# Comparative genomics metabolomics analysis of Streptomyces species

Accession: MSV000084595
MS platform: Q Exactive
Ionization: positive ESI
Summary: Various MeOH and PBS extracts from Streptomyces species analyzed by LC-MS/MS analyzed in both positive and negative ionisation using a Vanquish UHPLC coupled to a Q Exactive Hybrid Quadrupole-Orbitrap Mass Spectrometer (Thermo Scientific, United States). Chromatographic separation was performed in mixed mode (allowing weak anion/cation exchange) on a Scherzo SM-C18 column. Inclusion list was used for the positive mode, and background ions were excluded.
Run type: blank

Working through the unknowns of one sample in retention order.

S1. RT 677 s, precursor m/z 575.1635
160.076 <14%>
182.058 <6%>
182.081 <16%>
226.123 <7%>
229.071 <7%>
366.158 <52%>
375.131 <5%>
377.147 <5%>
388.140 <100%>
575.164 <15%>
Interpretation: Candidate ion formulas, none certain: C28H28N2NaO10+ 0.19.

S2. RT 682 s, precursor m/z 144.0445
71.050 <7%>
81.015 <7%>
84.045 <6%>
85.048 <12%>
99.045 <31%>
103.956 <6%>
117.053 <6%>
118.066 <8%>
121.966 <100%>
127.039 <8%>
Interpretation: No annotation.

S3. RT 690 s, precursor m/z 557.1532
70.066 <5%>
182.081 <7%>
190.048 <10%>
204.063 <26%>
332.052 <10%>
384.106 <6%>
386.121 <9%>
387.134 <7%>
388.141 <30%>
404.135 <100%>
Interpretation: Fragments with one fitting formula: 70.066 C4H8N+. Candidate ion formulas, none certain: C28H26N2NaO9+ 0.17.

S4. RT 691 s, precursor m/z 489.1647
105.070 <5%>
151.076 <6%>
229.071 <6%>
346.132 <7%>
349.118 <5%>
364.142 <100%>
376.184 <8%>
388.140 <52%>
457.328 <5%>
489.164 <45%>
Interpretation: Tentative composition C25H26N2NaO7+. This scan alone may not settle the call.
Peak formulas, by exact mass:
- 105.070 C8H9+
- 151.076 C9H11O2+
- 229.071 C10H13O6+
- 349.118 C20H17N2O4+
- 364.142 C21H20N2O4+•
- 388.140 C20H22NO7+
- 489.164 C25H26N2NaO7+ precursor

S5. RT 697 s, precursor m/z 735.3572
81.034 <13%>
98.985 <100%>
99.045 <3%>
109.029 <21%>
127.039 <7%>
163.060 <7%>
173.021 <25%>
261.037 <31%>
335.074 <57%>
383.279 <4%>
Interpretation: Tentative composition C31H60O17P+. Likely class: Glycerophospholipids.
Peak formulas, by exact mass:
- 81.034 C5H5O+
- 98.985 H4O4P+
- 109.029 C6H5O2+
- 127.039 C6H7O3+
- 163.060 C6H11O5+
- 173.021 C3H10O6P+
- 261.037 C6H14O9P+
- 335.074 C9H20O11P+

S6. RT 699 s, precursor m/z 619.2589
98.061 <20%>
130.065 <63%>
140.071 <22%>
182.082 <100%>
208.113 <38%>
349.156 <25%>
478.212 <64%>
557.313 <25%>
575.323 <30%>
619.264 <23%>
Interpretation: Fragments with one fitting formula: 140.071 C7H10NO2+, 130.065 C9H8N+, 98.061 C5H8NO+. Possible markers: 130.065 (indole methylene). Candidate ion formulas, none certain: C33H39N4O6S+ 0.13.

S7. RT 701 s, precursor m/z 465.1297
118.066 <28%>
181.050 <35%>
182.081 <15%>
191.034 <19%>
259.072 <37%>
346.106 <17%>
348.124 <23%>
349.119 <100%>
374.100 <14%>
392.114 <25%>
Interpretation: Fragments with one fitting formula: 118.066 C8H8N+.

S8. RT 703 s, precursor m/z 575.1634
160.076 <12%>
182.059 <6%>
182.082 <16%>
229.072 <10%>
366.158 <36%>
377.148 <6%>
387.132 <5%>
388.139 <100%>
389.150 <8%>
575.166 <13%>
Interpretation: Candidate ion formulas, none certain: C28H28N2NaO10+ 0.12.

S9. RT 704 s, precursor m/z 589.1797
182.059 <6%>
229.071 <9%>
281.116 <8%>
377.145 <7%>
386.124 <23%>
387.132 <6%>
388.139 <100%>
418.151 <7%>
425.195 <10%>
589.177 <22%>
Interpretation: Candidate ion formulas, none certain: C29H30N2NaO10+ 0.35.

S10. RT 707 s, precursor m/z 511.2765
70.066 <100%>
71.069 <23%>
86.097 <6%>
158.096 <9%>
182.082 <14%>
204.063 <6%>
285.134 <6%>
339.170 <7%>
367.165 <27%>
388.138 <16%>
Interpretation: Likely formula C24H38N4O8 ([M+H]+, ion C24H39N4O8+). This scan alone may not settle the call.
Peak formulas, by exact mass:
- 70.066 C4H8N+
- 86.097 C5H12N+
- 158.096 C11H12N+
- 182.082 C9H12NO3+
- 285.134 C14H21O6+

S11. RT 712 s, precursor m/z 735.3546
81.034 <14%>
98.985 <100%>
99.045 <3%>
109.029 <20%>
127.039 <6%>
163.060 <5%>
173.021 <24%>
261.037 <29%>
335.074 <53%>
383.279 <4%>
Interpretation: Tentative composition C31H60O17P+. Likely class: Glycerophospholipids.
Peak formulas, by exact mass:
- 81.034 C5H5O+
- 98.985 H4O4P+
- 109.029 C6H5O2+
- 127.039 C6H7O3+
- 163.060 C6H11O5+
- 173.021 C3H10O6P+
- 261.037 C6H14O9P+
- 335.074 C9H20O11P+
- 383.279 C22H39O5+

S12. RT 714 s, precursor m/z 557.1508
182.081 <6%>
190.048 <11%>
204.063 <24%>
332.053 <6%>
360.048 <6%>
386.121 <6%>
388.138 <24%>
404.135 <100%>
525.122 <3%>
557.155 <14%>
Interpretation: No confident match or formula.

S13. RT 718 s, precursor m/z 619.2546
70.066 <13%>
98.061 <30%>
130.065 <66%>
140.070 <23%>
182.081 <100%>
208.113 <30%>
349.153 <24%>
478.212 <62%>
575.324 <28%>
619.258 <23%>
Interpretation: Fragments with one fitting formula: 130.065 C9H8N+, 98.061 C5H8NO+, 70.066 C4H8N+. Possible markers: 130.065 (indole methylene).

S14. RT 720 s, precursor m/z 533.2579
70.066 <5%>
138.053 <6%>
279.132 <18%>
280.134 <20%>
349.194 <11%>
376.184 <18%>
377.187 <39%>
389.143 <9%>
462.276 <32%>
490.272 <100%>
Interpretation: Tentative composition C24H38N4NaO8+. Another ion of the same compound would help confirm this. Some main peaks are unassigned, so the spectrum may be mixed.

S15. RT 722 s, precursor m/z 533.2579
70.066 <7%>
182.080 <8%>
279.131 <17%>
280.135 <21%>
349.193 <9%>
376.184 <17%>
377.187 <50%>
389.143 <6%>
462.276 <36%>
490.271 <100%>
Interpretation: Tentative composition C24H38N4NaO8+. Another ion of the same compound would help confirm this. Some main peaks are unassigned, so the spectrum may be mixed.

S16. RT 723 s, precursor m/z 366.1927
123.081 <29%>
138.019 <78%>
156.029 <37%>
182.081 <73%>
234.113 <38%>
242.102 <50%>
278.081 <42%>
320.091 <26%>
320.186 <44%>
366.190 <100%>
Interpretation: Fragments with one fitting formula: 123.081 C8H11O+.

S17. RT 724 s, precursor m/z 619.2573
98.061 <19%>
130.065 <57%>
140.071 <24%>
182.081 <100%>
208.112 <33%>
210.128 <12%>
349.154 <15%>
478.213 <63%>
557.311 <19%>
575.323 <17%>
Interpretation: Fragments with one fitting formula: 140.071 C7H10NO2+, 130.065 C9H8N+, 98.061 C5H8NO+. Possible markers: 130.065 (indole methylene).

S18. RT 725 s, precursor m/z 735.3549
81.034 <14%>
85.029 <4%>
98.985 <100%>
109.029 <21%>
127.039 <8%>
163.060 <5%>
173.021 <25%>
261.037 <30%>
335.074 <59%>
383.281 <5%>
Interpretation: Tentative composition C31H60O17P+.
Peak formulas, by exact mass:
- 81.034 C5H5O+
- 98.985 H4O4P+
- 109.029 C6H5O2+
- 127.039 C6H7O3+
- 163.060 C6H11O5+
- 173.021 C3H10O6P+
- 261.037 C6H14O9P+
- 335.074 C9H20O11P+
- 383.281 C22H39O5+

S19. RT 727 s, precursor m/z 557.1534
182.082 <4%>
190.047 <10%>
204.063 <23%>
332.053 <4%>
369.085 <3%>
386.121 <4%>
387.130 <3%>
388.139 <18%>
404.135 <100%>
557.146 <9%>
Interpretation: Candidate ion formulas, none certain: C28H26N2NaO9+ 0.12.

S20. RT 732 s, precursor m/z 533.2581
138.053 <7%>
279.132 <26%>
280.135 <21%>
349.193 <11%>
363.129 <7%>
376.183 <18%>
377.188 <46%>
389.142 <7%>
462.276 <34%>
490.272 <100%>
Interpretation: Composition C24H38N4NaO8+; not identified further. Another ion of the same compound would help confirm this. Some main peaks are unassigned, so the spectrum may be mixed.

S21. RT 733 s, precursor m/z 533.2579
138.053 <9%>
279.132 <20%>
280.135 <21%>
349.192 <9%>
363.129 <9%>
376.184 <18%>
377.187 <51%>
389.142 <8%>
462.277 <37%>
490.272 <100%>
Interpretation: Composition C24H38N4NaO8+; not identified further. Another ion of the same compound would help confirm this. Some main peaks are unassigned, so the spectrum may be mixed.

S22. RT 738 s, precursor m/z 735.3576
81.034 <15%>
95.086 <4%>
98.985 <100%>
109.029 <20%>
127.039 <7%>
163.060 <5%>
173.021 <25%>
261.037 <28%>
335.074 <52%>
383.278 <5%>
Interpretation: Tentative composition C31H60O17P+. Likely class: Glycerophospholipids.
Peak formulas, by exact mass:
- 81.034 C5H5O+
- 98.985 H4O4P+
- 109.029 C6H5O2+
- 127.039 C6H7O3+
- 163.060 C6H11O5+
- 173.021 C3H10O6P+
- 261.037 C6H14O9P+
- 335.074 C9H20O11P+

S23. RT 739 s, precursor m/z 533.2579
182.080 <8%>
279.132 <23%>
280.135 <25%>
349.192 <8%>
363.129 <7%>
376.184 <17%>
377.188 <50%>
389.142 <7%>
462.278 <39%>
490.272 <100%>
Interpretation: Tentative composition C24H38N4NaO8+. Another ion of the same compound would help confirm this. Some main peaks are unassigned, so the spectrum may be mixed.

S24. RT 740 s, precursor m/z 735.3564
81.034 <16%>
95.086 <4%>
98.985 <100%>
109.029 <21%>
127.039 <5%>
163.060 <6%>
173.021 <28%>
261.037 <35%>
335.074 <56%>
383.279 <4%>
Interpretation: Tentative composition C31H60O17P+. Likely class: Glycerophospholipids.
Peak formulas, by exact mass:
- 81.034 C5H5O+
- 98.985 H4O4P+
- 109.029 C6H5O2+
- 127.039 C6H7O3+
- 163.060 C6H11O5+
- 173.021 C3H10O6P+
- 261.037 C6H14O9P+
- 335.074 C9H20O11P+
- 383.279 C22H39O5+

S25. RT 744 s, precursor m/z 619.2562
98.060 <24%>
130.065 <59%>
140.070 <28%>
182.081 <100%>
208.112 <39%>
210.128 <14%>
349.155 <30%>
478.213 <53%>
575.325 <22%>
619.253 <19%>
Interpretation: Fragments with one fitting formula: 130.065 C9H8N+, 98.060 C5H8NO+. Possible markers: 130.065 (indole methylene).

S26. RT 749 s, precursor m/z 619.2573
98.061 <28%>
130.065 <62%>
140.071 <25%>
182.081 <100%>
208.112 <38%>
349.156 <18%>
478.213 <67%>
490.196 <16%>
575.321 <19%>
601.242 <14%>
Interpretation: Fragments with one fitting formula: 140.071 C7H10NO2+, 130.065 C9H8N+, 98.061 C5H8NO+. Possible markers: 130.065 (indole methylene).

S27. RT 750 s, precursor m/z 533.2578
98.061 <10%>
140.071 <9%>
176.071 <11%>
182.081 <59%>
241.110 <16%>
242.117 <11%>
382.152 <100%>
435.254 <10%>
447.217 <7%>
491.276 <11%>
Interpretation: Likely formula C24H38N4O8 ([M+Na]+, ion C24H38N4NaO8+). Another ion of the same compound would help confirm this.
Peak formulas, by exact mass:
- 98.061 C5H8NO+
- 140.071 C7H10NO2+
- 176.071 C10H10NO2+
- 182.081 C9H12NO3+
- 241.110 C13H13N4O+
- 242.117 C13H14N4O+•
- 382.152 C21H22N2O5+•

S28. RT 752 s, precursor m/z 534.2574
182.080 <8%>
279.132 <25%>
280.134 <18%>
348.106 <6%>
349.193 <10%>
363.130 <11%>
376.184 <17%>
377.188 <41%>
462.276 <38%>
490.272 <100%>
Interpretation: Candidate ion formulas, none certain: C21H46NO10P2+ 0.08.

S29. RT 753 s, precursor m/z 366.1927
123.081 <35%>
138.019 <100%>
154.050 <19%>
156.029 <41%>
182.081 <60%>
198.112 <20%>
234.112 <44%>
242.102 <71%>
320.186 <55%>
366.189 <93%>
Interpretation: Fragments with one fitting formula: 154.050 C7H8NO3+, 123.081 C8H11O+.

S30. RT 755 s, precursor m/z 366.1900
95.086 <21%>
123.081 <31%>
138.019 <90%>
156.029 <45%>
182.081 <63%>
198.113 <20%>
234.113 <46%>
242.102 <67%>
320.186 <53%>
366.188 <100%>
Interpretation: Neutral losses: CH2O2 to 320.186. Candidate ion formulas, none certain: C19H28NO6+ 0.77. The first would be C19H27NO6 as [M+H]+. Under C19H28NO6+: fragment formulas: 320.186 C18H26NO4+, 242.102 C11H16NO5+, 234.113 C13H16NO3+, 198.113 C10H16NO3+, 182.081 C9H12NO3+, 156.029 C6H6NO4+, 138.019 C6H4NO3+, 123.081 C8H11O+, 95.086 C7H11+.
